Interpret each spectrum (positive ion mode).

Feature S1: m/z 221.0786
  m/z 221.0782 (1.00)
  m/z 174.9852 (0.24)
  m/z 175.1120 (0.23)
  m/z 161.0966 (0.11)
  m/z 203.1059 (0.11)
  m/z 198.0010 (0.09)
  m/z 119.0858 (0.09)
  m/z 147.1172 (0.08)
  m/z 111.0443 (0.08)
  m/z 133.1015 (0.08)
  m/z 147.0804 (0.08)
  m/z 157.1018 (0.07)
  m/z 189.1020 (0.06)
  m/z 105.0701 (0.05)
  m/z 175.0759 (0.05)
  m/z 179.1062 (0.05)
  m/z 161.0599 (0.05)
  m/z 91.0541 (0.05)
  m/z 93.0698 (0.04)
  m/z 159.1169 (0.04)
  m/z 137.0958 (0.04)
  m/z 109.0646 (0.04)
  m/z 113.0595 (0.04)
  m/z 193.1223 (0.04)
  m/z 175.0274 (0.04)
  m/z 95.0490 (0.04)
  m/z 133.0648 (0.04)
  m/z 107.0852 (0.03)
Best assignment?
Ion formula probably C10H14NaO4+. A better scan would help confirm this. Retention time: 5.0 min.

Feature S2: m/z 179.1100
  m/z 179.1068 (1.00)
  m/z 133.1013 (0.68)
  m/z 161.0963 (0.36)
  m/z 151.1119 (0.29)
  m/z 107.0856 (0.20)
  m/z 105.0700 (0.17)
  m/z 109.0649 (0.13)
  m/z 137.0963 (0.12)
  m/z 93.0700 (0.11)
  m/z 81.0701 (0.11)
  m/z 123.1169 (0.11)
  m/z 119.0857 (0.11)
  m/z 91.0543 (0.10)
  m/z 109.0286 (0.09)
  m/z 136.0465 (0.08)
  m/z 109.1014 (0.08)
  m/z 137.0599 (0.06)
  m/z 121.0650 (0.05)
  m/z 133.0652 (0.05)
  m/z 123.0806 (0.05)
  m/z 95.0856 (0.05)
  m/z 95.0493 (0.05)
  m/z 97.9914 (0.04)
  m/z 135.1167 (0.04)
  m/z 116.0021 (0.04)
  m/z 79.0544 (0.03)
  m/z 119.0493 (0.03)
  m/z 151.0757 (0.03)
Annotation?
No formula scored well. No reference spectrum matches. Retention time: 4.9 min.

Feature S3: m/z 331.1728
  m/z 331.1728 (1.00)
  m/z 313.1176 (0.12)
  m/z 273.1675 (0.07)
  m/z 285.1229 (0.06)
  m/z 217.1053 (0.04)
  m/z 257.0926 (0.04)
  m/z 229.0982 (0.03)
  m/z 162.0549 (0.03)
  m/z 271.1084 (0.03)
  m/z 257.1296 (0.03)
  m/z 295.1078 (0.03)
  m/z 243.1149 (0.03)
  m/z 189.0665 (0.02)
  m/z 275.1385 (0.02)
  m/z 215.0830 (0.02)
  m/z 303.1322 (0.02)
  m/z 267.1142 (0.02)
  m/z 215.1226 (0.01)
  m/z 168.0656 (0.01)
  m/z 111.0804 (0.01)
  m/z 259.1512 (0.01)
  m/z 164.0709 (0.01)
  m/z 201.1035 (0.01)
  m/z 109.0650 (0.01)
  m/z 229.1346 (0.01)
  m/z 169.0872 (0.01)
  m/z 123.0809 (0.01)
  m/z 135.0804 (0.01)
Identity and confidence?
Small ions: 168.0656 C8H10NO3+, 111.0804 C7H11O+, 109.0650 C7H9O+. No formula scored well. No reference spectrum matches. Retention time: 5.0 min.

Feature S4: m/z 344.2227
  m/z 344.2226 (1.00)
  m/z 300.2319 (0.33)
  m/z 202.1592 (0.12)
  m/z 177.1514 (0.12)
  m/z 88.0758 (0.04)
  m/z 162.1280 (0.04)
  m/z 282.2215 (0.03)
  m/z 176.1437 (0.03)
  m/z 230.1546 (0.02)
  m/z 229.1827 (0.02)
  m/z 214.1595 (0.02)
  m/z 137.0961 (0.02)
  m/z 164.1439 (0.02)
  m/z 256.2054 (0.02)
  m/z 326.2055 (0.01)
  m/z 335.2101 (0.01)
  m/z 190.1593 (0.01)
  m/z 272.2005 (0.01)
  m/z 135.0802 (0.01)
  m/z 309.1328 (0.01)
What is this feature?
Likely formula C21H29NO3 ([M+H]+, ion C21H30NO3+). (p = 0.71). Retention time: 5.1 min.
Annotated peaks: 88.0758 C4H10NO+; 137.0961 C9H13O+; 162.1280 C11H16N+; 164.1439 C11H18N+; 176.1437 C12H18N+; 177.1514 C12H19N+•; 202.1592 C14H20N+; 214.1595 C15H20N+; 230.1546 C15H20NO+; 256.2054 C18H26N+ (C3H4O3 lost); 282.2215 C20H28N+ (CH2O3 lost); 300.2319 C20H30NO+ (CO2 lost); 344.2226 C21H30NO3+ (precursor)
Chance of each structure for C21H29NO3 [M+H]+: CCc1cc(CCC2(C3CCCC3)CC(=O)CC(=O)O2)cc(CC)n1 (0.30); not listed (0.70)

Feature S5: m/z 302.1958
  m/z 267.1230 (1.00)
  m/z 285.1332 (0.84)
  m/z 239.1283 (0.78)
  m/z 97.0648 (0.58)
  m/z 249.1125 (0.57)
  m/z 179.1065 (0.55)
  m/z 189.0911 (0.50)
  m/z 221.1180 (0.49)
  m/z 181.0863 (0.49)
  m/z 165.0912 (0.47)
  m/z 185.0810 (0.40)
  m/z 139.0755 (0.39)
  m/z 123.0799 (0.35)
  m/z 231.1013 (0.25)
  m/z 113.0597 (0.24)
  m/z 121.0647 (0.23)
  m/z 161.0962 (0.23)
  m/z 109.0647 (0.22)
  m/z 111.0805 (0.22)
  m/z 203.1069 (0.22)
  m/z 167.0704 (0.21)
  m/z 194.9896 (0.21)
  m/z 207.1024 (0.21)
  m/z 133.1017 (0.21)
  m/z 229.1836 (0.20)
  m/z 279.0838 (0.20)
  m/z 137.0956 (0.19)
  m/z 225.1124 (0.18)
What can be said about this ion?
Likely formula C15H24O5 ([M+NH4]+, ion C15H28NO5+). (p = 0.76). Retention time: 5.1 min.
Annotated peaks: 97.0648 C6H9O+; 109.0647 C7H9O+; 111.0805 C7H11O+; 113.0597 C6H9O2+; 121.0647 C8H9O+; 123.0799 C8H11O+; 133.1017 C10H13+; 137.0956 C9H13O+; 139.0755 C8H11O2+; 161.0962 C11H13O+; 165.0912 C10H13O2+; 185.0810 C9H13O4+; 189.0911 C12H13O2+; 203.1069 C13H15O2+ (C2H13NO3 lost); 207.1024 C12H15O3+ (C3H13NO2 lost); 221.1180 C13H17O3+ (C2H11NO2 lost); 225.1124 C12H17O4+ (C3H11NO lost); 239.1283 C13H19O4+ (C2H9NO lost)

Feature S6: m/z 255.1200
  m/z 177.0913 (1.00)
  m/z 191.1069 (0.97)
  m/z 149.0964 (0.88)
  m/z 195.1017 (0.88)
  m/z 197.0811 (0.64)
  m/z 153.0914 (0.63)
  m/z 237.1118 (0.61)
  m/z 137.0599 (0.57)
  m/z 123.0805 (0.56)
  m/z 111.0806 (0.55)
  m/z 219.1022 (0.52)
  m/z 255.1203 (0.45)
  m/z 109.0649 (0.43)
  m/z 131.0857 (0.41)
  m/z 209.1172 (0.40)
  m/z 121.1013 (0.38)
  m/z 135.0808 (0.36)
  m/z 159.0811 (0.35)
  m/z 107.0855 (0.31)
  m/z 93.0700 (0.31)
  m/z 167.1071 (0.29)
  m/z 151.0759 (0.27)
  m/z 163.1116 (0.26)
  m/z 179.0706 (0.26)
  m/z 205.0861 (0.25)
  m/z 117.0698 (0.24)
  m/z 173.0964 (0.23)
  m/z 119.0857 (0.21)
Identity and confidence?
Ion formula probably C11H20NaO5+. The call may need more than this one scan. (p = 0.56). Retention time: 5.0 min.
Annotated peaks: 93.0700 C7H9+; 107.0855 C8H11+; 109.0649 C7H9O+; 111.0806 C7H11O+; 117.0698 C9H9+; 119.0857 C9H11+; 121.1013 C9H13+; 123.0805 C8H11O+; 131.0857 C10H11+; 135.0808 C9H11O+; 137.0599 C8H9O2+; 149.0964 C10H13O+; 151.0759 C9H11O2+; 153.0914 C9H13O2+; 159.0811 C11H11O+ (H9NaO4 lost); 163.1116 C11H15O+ (H5NaO4 lost); 167.1071 C10H15O2+ (CH5NaO3 lost); 177.0913 C11H13O2+ (H7NaO3 lost); 195.1017 C11H15O3+ (H5NaO2 lost); 255.1203 C11H20NaO5+ (precursor)

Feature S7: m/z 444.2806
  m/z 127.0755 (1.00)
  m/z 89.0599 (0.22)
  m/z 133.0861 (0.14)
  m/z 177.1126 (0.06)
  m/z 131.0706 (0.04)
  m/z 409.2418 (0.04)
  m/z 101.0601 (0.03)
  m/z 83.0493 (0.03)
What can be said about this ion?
Likely formula C19H38O10 ([M+NH4]+, ion C19H42NO10+). (p = 0.86). Retention time: 5.0 min.
Annotated peaks: 89.0599 C4H9O2+; 127.0755 C7H11O2+; 133.0861 C6H13O3+; 177.1126 C8H17O4+

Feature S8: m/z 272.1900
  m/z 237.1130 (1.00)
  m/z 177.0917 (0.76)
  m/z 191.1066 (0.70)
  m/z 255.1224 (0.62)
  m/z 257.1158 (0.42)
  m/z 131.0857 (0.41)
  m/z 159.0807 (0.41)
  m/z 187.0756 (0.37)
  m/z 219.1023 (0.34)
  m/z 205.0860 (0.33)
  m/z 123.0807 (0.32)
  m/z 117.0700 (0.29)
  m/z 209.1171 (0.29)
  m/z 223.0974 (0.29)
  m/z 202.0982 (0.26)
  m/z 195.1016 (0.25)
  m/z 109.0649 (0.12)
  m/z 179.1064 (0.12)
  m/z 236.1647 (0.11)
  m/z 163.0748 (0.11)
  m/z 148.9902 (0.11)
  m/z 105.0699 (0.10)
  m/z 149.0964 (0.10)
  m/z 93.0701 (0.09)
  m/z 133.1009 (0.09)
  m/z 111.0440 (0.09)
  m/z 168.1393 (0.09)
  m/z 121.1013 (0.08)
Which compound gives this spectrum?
Small ions: 121.1013 C9H13+, 93.0701 C7H9+. No formula scored well. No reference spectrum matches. Retention time: 5.2 min.

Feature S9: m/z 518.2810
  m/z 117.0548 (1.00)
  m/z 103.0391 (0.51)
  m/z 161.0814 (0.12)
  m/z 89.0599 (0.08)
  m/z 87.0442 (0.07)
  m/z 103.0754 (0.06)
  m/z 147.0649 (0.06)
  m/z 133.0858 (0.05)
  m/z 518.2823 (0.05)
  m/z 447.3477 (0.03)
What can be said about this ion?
Tentatively COC(=O)COCCOCCOCCOCCOCCOCCOCCOCCOCC(=O)O (C21H40O13, [M+NH4]+). (p = 0.67). Retention time: 4.9 min.
Annotated peaks: 87.0442 C4H7O2+; 89.0599 C4H9O2+; 103.0391 C4H7O3+; 103.0754 C5H11O2+; 117.0548 C5H9O3+; 133.0858 C6H13O3+; 147.0649 C6H11O4+; 161.0814 C7H13O4+; 518.2823 C21H44NO13+ (precursor)
Chance of each structure for C21H40O13 [M+NH4]+: COC(=O)COCCOCCOCCOCCOCCOCCOCCOCCOCC(=O)O (0.67); not listed (0.33)

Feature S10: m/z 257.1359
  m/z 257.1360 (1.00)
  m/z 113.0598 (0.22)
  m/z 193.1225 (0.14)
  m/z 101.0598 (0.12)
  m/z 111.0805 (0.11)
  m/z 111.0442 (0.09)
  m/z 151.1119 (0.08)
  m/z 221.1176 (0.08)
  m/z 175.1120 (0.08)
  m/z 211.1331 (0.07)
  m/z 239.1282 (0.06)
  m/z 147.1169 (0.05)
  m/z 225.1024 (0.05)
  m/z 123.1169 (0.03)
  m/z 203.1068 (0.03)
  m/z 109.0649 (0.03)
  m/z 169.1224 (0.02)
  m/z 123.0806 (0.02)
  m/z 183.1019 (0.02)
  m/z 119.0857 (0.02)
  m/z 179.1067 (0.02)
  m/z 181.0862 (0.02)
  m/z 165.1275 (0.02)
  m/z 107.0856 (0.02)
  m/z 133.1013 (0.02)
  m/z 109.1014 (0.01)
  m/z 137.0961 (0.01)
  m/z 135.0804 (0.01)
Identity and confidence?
Small ions: 147.1169 C11H15+, 133.1013 C10H13+, 119.0857 C9H11+, 107.0856 C8H11+, 101.0598 C5H9O2+. No formula scored well. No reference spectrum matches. Retention time: 5.1 min.

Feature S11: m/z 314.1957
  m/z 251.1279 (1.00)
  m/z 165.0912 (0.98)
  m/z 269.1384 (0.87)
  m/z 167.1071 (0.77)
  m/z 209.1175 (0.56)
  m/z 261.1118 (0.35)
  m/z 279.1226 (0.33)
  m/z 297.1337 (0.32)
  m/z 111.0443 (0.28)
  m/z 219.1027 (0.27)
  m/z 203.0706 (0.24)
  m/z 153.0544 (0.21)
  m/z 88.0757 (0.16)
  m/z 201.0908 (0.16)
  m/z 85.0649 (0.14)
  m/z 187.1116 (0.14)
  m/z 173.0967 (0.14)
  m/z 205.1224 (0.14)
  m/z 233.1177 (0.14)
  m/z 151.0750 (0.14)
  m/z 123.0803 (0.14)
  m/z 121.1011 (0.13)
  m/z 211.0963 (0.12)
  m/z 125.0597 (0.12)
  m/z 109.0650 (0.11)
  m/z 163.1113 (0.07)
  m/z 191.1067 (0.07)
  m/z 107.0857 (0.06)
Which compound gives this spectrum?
Likely formula C16H24O5 ([M+NH4]+, ion C16H28NO5+). (p = 0.85). Retention time: 4.9 min.
Annotated peaks: 85.0649 C5H9O+; 107.0857 C8H11+; 109.0650 C7H9O+; 111.0443 C6H7O2+; 121.1011 C9H13+; 123.0803 C8H11O+; 125.0597 C7H9O2+; 151.0750 C9H11O2+; 153.0544 C8H9O3+; 163.1113 C11H15O+; 165.0912 C10H13O2+; 167.1071 C10H15O2+; 187.1116 C13H15O+; 201.0908 C13H13O2+; 205.1224 C13H17O2+; 209.1175 C12H17O3+; 211.0963 C11H15O4+; 219.1027 C13H15O3+ (C3H13NO2 lost); 233.1177 C14H17O3+ (C2H11NO2 lost); 251.1279 C14H19O4+ (C2H9NO lost); 269.1384 C14H21O5+ (C2H7N lost)

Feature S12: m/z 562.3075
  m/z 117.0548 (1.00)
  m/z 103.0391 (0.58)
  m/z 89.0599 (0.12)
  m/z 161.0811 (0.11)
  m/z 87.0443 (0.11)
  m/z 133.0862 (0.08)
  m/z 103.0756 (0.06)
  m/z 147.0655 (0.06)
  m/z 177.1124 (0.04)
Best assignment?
Tentatively COC(=O)COCCOCCOCCOCCOCCOCCOCCOCCOCCOCC(=O)O (C23H44O14, [M+NH4]+). Likely class: Carboxylic acids and derivatives. (p = 0.63). Retention time: 5.1 min.
Annotated peaks: 87.0443 C4H7O2+; 89.0599 C4H9O2+; 103.0391 C4H7O3+; 103.0756 C5H11O2+; 117.0548 C5H9O3+; 133.0862 C6H13O3+; 147.0655 C6H11O4+; 161.0811 C7H13O4+
Chance of each structure for C23H44O14 [M+NH4]+: COC(=O)COCCOCCOCCOCCOCCOCCOCCOCCOCCOCC(=O)O (0.63); not listed (0.37)

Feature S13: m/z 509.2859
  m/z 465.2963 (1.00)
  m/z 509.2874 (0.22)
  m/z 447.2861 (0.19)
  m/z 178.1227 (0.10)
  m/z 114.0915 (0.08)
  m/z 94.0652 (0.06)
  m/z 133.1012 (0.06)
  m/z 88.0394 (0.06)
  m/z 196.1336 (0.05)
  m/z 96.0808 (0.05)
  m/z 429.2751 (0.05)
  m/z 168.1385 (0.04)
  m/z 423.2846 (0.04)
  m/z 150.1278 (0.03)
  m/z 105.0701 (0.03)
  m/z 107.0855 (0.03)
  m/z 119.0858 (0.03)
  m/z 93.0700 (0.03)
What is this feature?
Ion formula probably C26H41N2O8+. (p = 0.65). Retention time: 5.1 min.
Annotated peaks: 88.0394 C3H6NO2+; 94.0652 C6H8N+; 96.0808 C6H10N+; 114.0915 C6H12NO+; 133.1012 C10H13+; 178.1227 C11H16NO+; 196.1336 C11H18NO2+; 429.2751 C25H37N2O4+ (CH4O4 lost); 447.2861 C25H39N2O5+ (CH2O3 lost); 465.2963 C25H41N2O6+ (CO2 lost); 509.2874 C26H41N2O8+ (precursor)

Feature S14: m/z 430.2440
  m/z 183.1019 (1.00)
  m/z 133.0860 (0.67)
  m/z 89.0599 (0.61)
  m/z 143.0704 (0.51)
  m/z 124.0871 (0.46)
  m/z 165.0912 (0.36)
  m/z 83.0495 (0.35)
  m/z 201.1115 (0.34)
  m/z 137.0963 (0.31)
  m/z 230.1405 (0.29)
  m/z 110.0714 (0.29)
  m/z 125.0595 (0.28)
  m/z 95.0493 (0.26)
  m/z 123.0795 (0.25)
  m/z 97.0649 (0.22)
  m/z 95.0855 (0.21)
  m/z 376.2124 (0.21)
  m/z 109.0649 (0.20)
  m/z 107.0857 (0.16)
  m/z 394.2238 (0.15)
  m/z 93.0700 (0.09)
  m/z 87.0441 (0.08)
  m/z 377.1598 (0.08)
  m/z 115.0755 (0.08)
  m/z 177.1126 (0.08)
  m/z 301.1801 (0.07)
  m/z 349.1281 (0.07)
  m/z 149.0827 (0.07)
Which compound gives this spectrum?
Ion formula probably C21H36NO8+. The call may need more than this one scan. (p = 0.56). Retention time: 5.0 min.
Annotated peaks: 83.0495 C5H7O+; 87.0441 C4H7O2+; 89.0599 C4H9O2+; 93.0700 C7H9+; 95.0493 C6H7O+; 95.0855 C7H11+; 97.0649 C6H9O+; 107.0857 C8H11+; 109.0649 C7H9O+; 115.0755 C6H11O2+; 125.0595 C7H9O2+; 133.0860 C6H13O3+; 137.0963 C9H13O+; 143.0704 C7H11O3+; 165.0912 C10H13O2+; 177.1126 C8H17O4+; 183.1019 C10H15O3+; 201.1115 C10H17O4+; 301.1801 C19H25O3+; 376.2124 C21H30NO5+ (3 H2O lost); 394.2238 C21H32NO6+ (2 H2O lost)
Chance of each structure for C21H35NO8 [M+H]+: COC(=O)CCC(=O)OCCN1C(C)(C)CC(OC(=O)CCC(=O)OC)CC1(C)C (0.41); not listed (0.59)

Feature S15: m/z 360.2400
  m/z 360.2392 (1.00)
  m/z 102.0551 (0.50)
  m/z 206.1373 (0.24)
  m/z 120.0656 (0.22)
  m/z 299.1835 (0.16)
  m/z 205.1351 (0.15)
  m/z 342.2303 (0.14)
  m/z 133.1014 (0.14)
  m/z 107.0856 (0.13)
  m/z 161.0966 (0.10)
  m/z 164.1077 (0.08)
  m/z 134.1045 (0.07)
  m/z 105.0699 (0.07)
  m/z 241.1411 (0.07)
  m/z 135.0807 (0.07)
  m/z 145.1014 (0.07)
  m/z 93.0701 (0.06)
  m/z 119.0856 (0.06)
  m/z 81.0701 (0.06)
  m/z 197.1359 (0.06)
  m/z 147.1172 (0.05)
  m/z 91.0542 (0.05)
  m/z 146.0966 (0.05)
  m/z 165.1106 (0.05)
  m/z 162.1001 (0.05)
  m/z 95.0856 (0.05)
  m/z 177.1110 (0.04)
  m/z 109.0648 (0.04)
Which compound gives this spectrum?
Likely formula C18H33NO6 ([M+H]+, ion C18H34NO6+). A better scan would help confirm this. (p = 0.73). Retention time: 5.0 min.
Annotated peaks: 81.0701 C6H9+; 91.0542 C7H7+; 93.0701 C7H9+; 95.0856 C7H11+; 102.0551 C4H8NO2+; 105.0699 C8H9+; 107.0856 C8H11+; 109.0648 C7H9O+; 119.0856 C9H11+; 120.0656 C4H10NO3+; 133.1014 C10H13+; 135.0807 C9H11O+; 145.1014 C11H13+; 146.0966 C10H12N+; 147.1172 C11H15+; 161.0966 C11H13O+; 164.1077 C10H14NO+; 360.2392 C18H34NO6+ (precursor)

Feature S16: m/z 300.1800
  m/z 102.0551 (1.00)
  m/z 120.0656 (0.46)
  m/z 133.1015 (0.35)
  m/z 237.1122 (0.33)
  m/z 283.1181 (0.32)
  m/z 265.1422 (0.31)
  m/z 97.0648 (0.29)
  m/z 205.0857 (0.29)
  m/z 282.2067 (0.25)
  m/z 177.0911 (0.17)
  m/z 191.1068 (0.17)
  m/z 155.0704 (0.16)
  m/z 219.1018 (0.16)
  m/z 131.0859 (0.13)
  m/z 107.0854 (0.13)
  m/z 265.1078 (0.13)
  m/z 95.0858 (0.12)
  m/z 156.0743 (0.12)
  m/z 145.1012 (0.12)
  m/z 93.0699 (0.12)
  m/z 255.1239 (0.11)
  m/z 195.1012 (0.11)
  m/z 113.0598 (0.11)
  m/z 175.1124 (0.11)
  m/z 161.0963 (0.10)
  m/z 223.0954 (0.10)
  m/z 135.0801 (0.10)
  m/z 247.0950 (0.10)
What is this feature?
Ion formula probably C15H26NO5+. A better scan would help confirm this. (p = 0.67). Retention time: 5.1 min.
Annotated peaks: 93.0699 C7H9+; 95.0858 C7H11+; 97.0648 C6H9O+; 102.0551 C4H8NO2+; 107.0854 C8H11+; 113.0598 C6H9O2+; 120.0656 C4H10NO3+; 131.0859 C10H11+; 133.1015 C10H13+; 135.0801 C9H11O+; 145.1012 C11H13+; 155.0704 C8H11O3+; 161.0963 C11H13O+; 175.1124 C12H15O+; 191.1068 C12H15O2+; 195.1012 C11H15O3+; 205.0857 C12H13O3+ (C3H13NO2 lost); 219.1018 C13H15O3+ (C2H11NO2 lost); 237.1122 C13H17O4+ (C2H9NO lost); 255.1239 C13H19O5+ (C2H7N lost)

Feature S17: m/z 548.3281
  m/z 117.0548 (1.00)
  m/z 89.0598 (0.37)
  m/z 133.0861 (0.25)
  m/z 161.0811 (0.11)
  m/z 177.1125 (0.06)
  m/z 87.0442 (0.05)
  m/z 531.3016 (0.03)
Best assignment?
[M+NH4]+ of C23H46O13, probably COC(=O)COCCOCCOCCOCCOCCOCCOCCOCCOCCOCCO. (p = 0.73). Retention time: 4.9 min.
Annotated peaks: 87.0442 C4H7O2+; 89.0598 C4H9O2+ (*CCOCCO); 117.0548 C5H9O3+; 133.0861 C6H13O3+ (*CCOCCOCCO); 161.0811 C7H13O4+; 177.1125 C8H17O4+ (*CCOCCOCCOCCO)
Chance of each structure for C23H46O13 [M+NH4]+: COC(=O)COCCOCCOCCOCCOCCOCCOCCOCCOCCOCCO (0.73); O=C(O)CCOCCOCCOCCOCCOCCOCCOCCOCCOCCOCCO (0.04); not listed (0.23)

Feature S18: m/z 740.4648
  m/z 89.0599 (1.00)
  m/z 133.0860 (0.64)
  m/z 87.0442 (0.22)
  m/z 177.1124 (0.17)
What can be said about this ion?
[M+NH4]+ of C32H66O17, probably HO-PEG16-OH, OCCOCCOCCOCCOCCOCCOCCOCCOCCOCCOCCOCCOCCOCCOCCOCCO. Likely class: Organooxygen compounds. (p = 0.84). Retention time: 5.0 min.
Annotated peaks: 87.0442 C4H7O2+; 89.0599 C4H9O2+ (*CCOCCO); 133.0860 C6H13O3+ (*CCOCCOCCO); 177.1124 C8H17O4+ (*CCOCCOCCOCCO)
Chance of each structure for C32H66O17 [M+NH4]+: HO-PEG16-OH, OCCOCCOCCOCCOCCOCCOCCOCCOCCOCCOCCOCCOCCOCCOCCOCCO (0.84); not listed (0.16)

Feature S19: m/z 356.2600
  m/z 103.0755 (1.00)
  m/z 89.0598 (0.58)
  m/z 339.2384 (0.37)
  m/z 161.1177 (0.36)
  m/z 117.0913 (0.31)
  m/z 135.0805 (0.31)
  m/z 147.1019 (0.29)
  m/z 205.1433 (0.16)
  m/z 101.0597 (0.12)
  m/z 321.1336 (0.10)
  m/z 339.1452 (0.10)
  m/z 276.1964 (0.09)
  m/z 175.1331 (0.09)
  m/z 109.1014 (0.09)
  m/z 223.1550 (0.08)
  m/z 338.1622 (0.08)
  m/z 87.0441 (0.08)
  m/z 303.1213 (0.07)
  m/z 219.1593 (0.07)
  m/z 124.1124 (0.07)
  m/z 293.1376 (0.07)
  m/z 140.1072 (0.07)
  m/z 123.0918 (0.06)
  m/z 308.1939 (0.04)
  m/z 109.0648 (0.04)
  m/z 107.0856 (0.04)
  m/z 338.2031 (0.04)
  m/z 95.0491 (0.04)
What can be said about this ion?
Small ions: 147.1019 C7H15O3+, 140.1072 C8H14NO+, 135.0805 C9H11O+, 124.1124 C8H14N+, 123.0918 C7H11N2+, 117.0913 C6H13O2+, 109.1014 C8H13+, 103.0755 C5H11O2+, 101.0597 C5H9O2+, 89.0598 C4H9O2+, 87.0441 C4H7O2+. Commonly read as 89.0598 (polyethylene glycol unit), though other structures fit. No formula scored well. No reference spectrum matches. Retention time: 5.0 min.

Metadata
Sample origin: Pseudo-nitzschia multiseries
MS platform: Q-Exactive
Extract: filtered (DOM)
Material: culture dissolved organic matter
Title: Pseudonitzschia Metabolomes
Accession: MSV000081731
